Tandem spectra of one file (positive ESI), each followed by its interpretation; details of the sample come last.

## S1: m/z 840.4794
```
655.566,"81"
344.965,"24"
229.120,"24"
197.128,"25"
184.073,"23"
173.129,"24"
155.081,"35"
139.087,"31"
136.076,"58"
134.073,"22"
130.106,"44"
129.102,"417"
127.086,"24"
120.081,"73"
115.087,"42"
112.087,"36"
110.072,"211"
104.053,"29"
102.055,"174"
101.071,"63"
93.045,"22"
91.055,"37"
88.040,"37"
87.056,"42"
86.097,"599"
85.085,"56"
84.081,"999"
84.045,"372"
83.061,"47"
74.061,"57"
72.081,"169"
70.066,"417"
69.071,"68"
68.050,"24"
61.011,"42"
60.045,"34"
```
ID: Low-mass fragments fit 120.081 C8H10N+, 110.072 C5H8N3+, 102.055 C4H8NO2+, 101.071 C4H9N2O+, 86.097 C5H12N+, 84.081 C5H10N+, 84.045 C4H6NO+, 74.061 C3H8NO+, 72.081 C4H10N+, 70.066 C4H8N+, 69.071 C5H9+. No formula scored well. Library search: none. Retention 6.0 min.

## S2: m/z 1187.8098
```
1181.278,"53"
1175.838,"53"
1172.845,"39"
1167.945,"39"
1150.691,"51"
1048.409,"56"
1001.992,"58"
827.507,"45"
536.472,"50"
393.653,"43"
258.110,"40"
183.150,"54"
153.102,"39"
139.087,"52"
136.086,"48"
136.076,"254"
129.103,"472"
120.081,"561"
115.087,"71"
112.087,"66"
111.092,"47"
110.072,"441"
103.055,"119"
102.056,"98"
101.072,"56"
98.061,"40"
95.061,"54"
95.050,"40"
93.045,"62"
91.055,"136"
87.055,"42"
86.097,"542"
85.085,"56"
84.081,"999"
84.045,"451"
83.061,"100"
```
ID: Low-mass fragments fit 136.076 C8H10NO+, 120.081 C8H10N+, 115.087 C5H11N2O+, 112.087 C5H10N3+, 110.072 C5H8N3+, 103.055 C8H7+, 102.056 C4H8NO2+, 101.072 C4H9N2O+, 95.061 C5H7N2+, 93.045 C5H5N2+, 91.055 C7H7+, 86.097 C5H12N+, 84.081 C5H10N+, 84.045 C4H6NO+, 83.061 C4H7N2+. No formula scored well. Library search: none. Retention 6.0 min.

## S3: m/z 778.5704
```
637.548,"195"
536.406,"66"
394.031,"64"
392.293,"322" C20H43NO4P+
390.276,"145"
389.304,"558"
387.289,"999"
386.279,"113"
385.276,"120" C25H37O3+
361.277,"95" C23H37O3+
184.073,"189" C5H15NO4P+
133.101,"90" C10H13+
131.086,"156" C10H11+
125.000,"80" C2H6O4P+
121.101,"131" C9H13+
119.086,"132" C9H11+
117.070,"124" C9H9+
109.102,"121" C8H13+
107.086,"171" C8H11+
105.070,"231" C8H9+
97.065,"88" C6H9O+
95.086,"352" C7H11+
95.050,"107" C6H7O+
93.070,"285" C7H9+
91.055,"485" C7H7+
86.097,"93" C5H12N+
83.086,"83" C6H11+
83.049,"72" C5H7O+
81.071,"457" C6H9+
79.055,"294" C6H7+
71.086,"159" C5H11+
69.071,"114" C5H9+
67.055,"619" C5H7+
57.071,"123" C4H9+
57.034,"65" C3H5O+
55.055,"228" C4H7+
```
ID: The ion is C45H81NO7P+. Likely class: Glycerophospholipids. Confidence 1.00. Retention 5.4 min.

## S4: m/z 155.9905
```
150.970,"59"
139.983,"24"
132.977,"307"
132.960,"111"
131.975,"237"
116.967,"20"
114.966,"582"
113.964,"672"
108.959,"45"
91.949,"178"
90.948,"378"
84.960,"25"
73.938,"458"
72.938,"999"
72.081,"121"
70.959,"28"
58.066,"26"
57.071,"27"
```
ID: Reads as inorganic or metal-containing ion. Confidence 0.80. Retention 6.8 min.

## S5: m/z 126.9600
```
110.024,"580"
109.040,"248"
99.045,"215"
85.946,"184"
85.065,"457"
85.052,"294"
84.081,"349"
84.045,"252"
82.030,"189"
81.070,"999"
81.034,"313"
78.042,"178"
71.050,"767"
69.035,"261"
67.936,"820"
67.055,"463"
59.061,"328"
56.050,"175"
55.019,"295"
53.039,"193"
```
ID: No formula scored well. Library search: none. Retention 5.7 min.

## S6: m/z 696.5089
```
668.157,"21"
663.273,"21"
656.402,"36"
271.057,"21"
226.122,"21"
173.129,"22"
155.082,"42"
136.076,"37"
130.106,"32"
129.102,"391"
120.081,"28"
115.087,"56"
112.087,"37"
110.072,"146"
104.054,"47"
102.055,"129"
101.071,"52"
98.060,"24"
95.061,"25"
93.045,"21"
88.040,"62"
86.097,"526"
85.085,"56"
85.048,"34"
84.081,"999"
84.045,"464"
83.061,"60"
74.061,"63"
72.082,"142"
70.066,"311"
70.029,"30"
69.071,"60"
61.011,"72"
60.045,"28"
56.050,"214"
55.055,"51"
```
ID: Low-mass fragments fit 115.087 C5H11N2O+, 110.072 C5H8N3+, 102.055 C4H8NO2+, 101.071 C4H9N2O+, 88.040 C3H6NO2+, 86.097 C5H12N+, 84.081 C5H10N+, 84.045 C4H6NO+, 83.061 C4H7N2+, 74.061 C3H8NO+, 72.082 C4H10N+, 70.066 C4H8N+, 69.071 C5H9+, 56.050 C3H6N+, 55.055 C4H7+. No formula scored well. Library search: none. Retention 5.9 min.

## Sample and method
Organism or sample type: Mus musculus
Acquired on: Q Exactive Plus
Method: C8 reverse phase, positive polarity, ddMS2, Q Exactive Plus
Health: healthy
Extract: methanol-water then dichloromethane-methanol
Latitude and longitude as deposited: 35.19 N, 97.44 W
Treatment: uninfected control
Material: lung tissue
Title: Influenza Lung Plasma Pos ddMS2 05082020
